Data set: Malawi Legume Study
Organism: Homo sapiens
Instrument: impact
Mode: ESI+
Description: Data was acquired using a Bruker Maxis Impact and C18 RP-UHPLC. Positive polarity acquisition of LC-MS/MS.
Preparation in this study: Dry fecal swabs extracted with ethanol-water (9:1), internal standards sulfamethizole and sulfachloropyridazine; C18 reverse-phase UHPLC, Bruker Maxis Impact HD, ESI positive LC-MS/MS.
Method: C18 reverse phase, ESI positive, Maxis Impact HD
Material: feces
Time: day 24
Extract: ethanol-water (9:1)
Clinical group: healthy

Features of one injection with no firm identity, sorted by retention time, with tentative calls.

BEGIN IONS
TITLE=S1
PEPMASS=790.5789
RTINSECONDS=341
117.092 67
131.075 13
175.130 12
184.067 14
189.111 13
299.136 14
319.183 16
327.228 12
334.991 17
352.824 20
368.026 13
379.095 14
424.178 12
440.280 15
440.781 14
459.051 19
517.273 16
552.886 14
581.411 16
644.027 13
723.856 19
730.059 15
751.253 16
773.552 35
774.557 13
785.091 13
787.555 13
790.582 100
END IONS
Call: Neutral losses: NH3 to 773.552. Small ions: 117.092 C6H13O2+.

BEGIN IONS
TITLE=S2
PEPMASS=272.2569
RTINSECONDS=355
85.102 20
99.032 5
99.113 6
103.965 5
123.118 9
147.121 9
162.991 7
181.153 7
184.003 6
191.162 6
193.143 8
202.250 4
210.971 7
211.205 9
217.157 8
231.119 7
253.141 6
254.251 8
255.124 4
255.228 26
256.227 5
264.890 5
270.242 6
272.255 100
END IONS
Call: Small ions: 85.102 C6H13+.

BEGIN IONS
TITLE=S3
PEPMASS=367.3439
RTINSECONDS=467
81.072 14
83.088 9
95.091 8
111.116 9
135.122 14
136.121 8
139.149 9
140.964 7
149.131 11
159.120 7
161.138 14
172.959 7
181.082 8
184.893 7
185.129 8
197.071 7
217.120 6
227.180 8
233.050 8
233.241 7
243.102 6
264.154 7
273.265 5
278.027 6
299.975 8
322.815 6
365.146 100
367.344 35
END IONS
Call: Small ions: 139.149 C10H19+, 111.116 C8H15+.

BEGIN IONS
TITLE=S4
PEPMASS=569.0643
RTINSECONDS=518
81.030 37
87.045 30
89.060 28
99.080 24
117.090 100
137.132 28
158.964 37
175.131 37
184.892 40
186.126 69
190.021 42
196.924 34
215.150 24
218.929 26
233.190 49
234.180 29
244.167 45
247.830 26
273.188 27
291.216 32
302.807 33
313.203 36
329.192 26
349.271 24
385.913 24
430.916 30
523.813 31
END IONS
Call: Small ions: 89.060 C4H9O2+, 87.045 C4H7O2+. Possible markers: 89.060 (polyethylene glycol unit).

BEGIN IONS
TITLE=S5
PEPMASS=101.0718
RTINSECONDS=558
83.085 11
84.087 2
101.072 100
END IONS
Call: Tentative composition C4H9N2O+. This scan alone may not settle the call.
